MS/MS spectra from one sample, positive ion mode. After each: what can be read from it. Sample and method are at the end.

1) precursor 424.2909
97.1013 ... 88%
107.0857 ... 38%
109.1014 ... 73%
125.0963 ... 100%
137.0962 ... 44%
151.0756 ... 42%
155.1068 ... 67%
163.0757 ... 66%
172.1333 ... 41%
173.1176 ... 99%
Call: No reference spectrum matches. Tentative formulas, best first: C20H42NO8+ 0.82. Assuming C20H42NO8+: peaks explained: 173.1176 C9H17O3+, 163.0757 C10H11O2+, 155.1068 C9H15O2+, 125.0963 C8H13O+, 109.1014 C8H13+, 97.1013 C7H13+. Observed at 9.7 min.

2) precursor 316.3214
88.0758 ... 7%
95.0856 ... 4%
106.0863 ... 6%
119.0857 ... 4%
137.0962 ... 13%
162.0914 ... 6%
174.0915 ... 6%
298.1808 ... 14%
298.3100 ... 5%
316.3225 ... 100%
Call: Ion formula probably C19H42NO2+. A better scan would help confirm this. Observed at 9.8 min.

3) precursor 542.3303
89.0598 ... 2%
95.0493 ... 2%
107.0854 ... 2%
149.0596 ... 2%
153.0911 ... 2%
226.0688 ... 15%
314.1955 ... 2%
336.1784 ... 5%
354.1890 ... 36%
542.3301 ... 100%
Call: Likely formula C26H49NO9 ([M+Na]+, ion C26H49NNaO9+). This ion alone may not settle the call. Observed at 9.9 min.

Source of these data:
Source given for the study: environmental samples
Acquired on: Q Exactive
Study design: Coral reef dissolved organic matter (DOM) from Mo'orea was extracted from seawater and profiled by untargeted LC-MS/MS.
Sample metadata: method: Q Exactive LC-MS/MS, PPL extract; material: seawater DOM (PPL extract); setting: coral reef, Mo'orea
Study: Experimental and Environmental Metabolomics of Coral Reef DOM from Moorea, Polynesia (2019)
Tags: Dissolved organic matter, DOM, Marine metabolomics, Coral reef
